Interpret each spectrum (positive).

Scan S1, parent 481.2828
123.1160 1
153.0884 1
192.1362 2
206.1703 1
214.1194 16 C12H17NNaO+
215.1218 3
234.2067 1
261.0509 1
267.1935 1
268.1675 2
285.2197 1
288.1487 1
290.1497 100 C18H21NNaO+
290.1919 3
291.1544 20
292.0597 1
292.1668 3
293.1769 2
293.2070 2
445.2989 2
479.2451 2
479.3074 3
Interpretation: Likely Elacestrant, CCNCCc1ccc(CN(CC)c2cc(OC)ccc2C2CCc3cc(O)ccc3C2)cc1 (C30H38N2O2, [M+Na]+). This ion alone may not settle the call. Confidence 0.76. tR 325 s.

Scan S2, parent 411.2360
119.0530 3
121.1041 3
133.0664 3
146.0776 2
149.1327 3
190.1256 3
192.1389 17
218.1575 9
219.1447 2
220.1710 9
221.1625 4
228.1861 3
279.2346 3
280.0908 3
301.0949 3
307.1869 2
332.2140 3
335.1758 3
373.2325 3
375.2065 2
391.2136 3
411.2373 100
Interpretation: Tentative composition C22H35O7+. A better scan would help confirm this. tR 322 s.

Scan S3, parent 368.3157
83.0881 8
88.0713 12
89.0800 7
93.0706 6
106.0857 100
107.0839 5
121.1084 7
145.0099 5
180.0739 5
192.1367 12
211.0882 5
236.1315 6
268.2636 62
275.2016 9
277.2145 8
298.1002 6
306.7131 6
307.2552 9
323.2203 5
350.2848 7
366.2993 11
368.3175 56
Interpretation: Candidate ion formulas, none certain: C22H42NO3+ (score 0.55, explains 37%). The first would be C22H41NO3 as [M+H]+. If C22H42NO3+: assigned ions: 268.2636 C17H34NO+, 192.1367 C12H18NO+, 106.0857 C4H12NO2+. tR 316 s.

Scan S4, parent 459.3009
105.0700 7 C8H9+
119.0494 7 C8H7O+
120.0495 1
135.1189 1
146.1066 1
192.0712 1
192.1376 39 C12H18NO+
193.1404 7
267.1573 4
268.1690 100 C18H22NO+
269.1731 19
270.1802 2
301.1667 1
457.3090 2
Interpretation: Likely Elacestrant, CCNCCc1ccc(CN(CC)c2cc(OC)ccc2C2CCc3cc(O)ccc3C2)cc1 (C30H38N2O2, [M+H]+). Confidence 0.81. tR 325 s.
Chance of each structure for C30H38N2O2 [M+H]+: Elacestrant, CCNCCc1ccc(CN(CC)c2cc(OC)ccc2C2CCc3cc(O)ccc3C2)cc1, p=81% | CC(CCc1ccccc1)N1C(=O)C2=C(CCCC2)C1OC1CCN(Cc2ccccc2)CC1, p=3% | something else, p=16%

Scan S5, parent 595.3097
147.1190 2
148.0605 1
192.1395 2
214.0775 2
214.1189 100 C12H17NNaO+
215.1219 17
232.1287 3
267.1456 1
323.2393 1
330.2097 1
367.1904 2
403.2576 1
405.2503 13
406.2538 6
407.2040 4
407.2562 2
435.2358 2
592.3515 2
592.4138 1
593.2699 2
593.3282 9
595.3077 22 C30H44N4NaO7+ precursor
Interpretation: Tentative composition C30H44N4NaO7+. This ion alone may not settle the call. Confidence 0.70. tR 314 s.

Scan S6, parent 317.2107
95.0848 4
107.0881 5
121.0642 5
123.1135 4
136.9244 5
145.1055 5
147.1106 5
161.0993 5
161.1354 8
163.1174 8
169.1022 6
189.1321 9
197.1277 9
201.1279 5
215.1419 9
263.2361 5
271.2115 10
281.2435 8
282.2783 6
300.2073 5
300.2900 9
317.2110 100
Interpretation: Tentative composition C20H29O3+. tR 320 s.

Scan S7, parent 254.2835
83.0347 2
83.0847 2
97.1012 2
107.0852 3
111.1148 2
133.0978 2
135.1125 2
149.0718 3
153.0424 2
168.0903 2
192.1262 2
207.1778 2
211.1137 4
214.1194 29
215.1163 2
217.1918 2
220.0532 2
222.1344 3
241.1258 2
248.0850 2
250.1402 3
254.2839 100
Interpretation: By mass alone: 97.1012 C7H13+, 83.0847 C6H11+. tR 322 s.

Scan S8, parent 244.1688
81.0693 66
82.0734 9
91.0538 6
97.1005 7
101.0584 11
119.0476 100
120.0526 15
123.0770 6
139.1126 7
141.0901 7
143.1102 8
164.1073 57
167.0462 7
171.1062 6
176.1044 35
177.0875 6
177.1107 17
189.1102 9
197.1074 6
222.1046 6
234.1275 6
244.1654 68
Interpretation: By mass alone: 97.1005 C7H13+, 91.0538 C7H7+, 81.0693 C6H9+. tR 316 s.

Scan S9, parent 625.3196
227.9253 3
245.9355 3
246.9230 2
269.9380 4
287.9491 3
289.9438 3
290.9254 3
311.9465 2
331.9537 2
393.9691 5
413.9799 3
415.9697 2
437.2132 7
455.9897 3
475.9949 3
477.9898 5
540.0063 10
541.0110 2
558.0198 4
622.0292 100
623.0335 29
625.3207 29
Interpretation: Tentative composition C30H50NaO12+. This ion alone may not settle the call. Much of the strong signal is not assigned to this ion. tR 306 s.

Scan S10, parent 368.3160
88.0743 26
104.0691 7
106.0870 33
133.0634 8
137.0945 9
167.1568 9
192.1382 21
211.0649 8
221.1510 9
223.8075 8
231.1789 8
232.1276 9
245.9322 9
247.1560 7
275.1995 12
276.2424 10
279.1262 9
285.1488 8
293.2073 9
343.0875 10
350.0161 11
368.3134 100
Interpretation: Tentative composition C22H42NO3+. tR 307 s.

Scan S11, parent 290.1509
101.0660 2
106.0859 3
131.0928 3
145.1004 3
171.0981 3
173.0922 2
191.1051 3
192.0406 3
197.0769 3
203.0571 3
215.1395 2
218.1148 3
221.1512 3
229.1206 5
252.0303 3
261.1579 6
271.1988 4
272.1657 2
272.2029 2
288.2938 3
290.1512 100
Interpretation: Ion formula C18H21NNaO+; adduct and structure open. This ion alone may not settle the call. tR 325 s.

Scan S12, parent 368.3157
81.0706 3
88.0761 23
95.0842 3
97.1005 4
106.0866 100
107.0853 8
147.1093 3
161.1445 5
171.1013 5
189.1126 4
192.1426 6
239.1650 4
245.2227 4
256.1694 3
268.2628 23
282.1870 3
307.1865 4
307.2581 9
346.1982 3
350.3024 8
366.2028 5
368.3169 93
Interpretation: Candidate ion formulas, none certain: C22H42NO3+ (score 0.94, explains 52%). The first would be C22H41NO3 as [M+H]+. If C22H42NO3+: fragments: 350.3024 C22H40NO2+, 268.2628 C17H34NO+, 171.1013 C9H15O3+, 107.0853 C8H11+, 106.0866 C4H12NO2+, 88.0761 C4H10NO+. tR 317 s.

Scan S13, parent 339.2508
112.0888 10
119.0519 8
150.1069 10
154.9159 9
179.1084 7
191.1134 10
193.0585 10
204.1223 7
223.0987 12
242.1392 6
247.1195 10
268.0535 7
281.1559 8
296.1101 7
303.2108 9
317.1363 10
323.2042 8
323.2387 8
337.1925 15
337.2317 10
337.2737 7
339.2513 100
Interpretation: Tentative composition C20H35O4+. A better scan would help confirm this. tR 319 s.

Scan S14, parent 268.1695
83.0880 1
103.0541 1
105.0696 57 C8H9+
106.0724 3
109.0972 1
118.0644 3 C8H8N+
119.0498 7
120.0527 2
133.0774 1
146.0970 4
156.0770 1
159.1202 1
163.1144 1
164.1019 1
177.1107 1
223.1215 1
238.0904 1
251.1572 1
251.1973 3
266.0311 1
266.1886 1
268.1691 100 C18H22NO+ precursor
Interpretation: Tentative composition C18H22NO+. A better scan would help confirm this. Confidence 0.77. tR 326 s.

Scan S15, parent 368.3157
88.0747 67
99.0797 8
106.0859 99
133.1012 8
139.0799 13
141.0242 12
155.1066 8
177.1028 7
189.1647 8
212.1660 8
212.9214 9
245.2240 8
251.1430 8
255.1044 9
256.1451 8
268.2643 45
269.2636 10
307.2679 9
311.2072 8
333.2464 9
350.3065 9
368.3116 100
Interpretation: By mass alone: 155.1066 C9H15O2+, 133.1012 C10H13+, 106.0859 C4H12NO2+, 88.0747 C4H10NO+. tR 318 s.

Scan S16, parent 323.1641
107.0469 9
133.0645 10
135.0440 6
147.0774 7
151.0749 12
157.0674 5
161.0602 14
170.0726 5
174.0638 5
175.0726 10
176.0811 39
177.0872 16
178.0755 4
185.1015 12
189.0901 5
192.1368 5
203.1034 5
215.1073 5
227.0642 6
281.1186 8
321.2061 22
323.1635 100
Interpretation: Tentative composition C21H23O3+. A better scan would help confirm this. tR 306 s.

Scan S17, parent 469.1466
165.0999 10
175.0264 11 C9H5NO3+•
175.0871 11
192.1335 9
206.0917 25 C10H12N3O2+
235.1054 43 C10H13N5O2+•
262.0910 10
276.0908 22
277.1801 10
279.1952 10
294.1180 59 C12H16N5O4+
307.0873 9
312.1065 12
367.1191 15
409.1185 23
410.1232 9
427.1352 100 C19H19N6O6+ loss of C2H2O
428.1366 29
435.3106 9
467.2205 23
467.2998 28
469.1445 79 C21H21N6O7+ precursor
Interpretation: Likely COC(=O)CN(CC(=O)OC)c1ccc(N=Nc2ccc([N+](=O)[O-])cc2C#N)c(NC(C)=O)c1 (C21H20N6O7, [M+H]+). Confidence 0.71. tR 308 s.
Chance of each structure for C21H20N6O7 [M+H]+: COC(=O)CN(CC(=O)OC)c1ccc(N=Nc2ccc([N+](=O)[O-])cc2C#N)c(NC(C)=O)c1, p=71% | something else, p=29%

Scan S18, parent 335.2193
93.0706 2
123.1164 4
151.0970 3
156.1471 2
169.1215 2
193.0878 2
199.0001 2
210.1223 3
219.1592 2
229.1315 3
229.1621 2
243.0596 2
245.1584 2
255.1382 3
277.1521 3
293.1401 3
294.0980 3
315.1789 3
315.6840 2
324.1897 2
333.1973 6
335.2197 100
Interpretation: Tentative composition C18H32NaO4+. A better scan would help confirm this. tR 306 s.

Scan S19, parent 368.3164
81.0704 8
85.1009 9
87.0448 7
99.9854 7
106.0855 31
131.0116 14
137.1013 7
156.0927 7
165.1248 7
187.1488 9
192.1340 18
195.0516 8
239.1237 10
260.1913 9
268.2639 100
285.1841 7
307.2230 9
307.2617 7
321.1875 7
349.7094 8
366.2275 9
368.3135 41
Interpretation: Tentative composition C22H42NO3+. tR 315 s.

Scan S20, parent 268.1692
104.8703 1
105.0686 55 C8H9+
106.0739 7
109.0601 2
118.0640 3 C8H8N+
119.0480 9 C8H7O+
120.0506 2
146.0940 1
162.0820 1
170.1052 2
174.1034 1
179.0309 1
179.0806 1
228.1256 1
232.0678 2
234.1438 2
235.0939 1
247.1260 2
249.1787 3
250.1497 1
251.1621 1
268.1690 100 C18H22NO+ precursor
Interpretation: Tentative composition C18H22NO+. A better scan would help confirm this. Confidence 0.77. tR 324 s.

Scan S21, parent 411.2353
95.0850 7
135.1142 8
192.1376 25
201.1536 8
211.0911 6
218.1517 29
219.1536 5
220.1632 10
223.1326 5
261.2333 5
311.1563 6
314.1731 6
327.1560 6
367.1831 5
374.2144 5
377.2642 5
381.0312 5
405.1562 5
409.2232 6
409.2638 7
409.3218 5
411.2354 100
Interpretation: Tentative composition C22H35O7+. A better scan would help confirm this. tR 318 s.

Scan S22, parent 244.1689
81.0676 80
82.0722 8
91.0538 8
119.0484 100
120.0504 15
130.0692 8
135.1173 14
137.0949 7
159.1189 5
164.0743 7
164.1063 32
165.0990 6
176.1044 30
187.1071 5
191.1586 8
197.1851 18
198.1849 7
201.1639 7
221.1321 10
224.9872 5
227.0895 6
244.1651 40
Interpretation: By mass alone: 164.1063 C10H14NO+, 91.0538 C7H7+. tR 321 s.
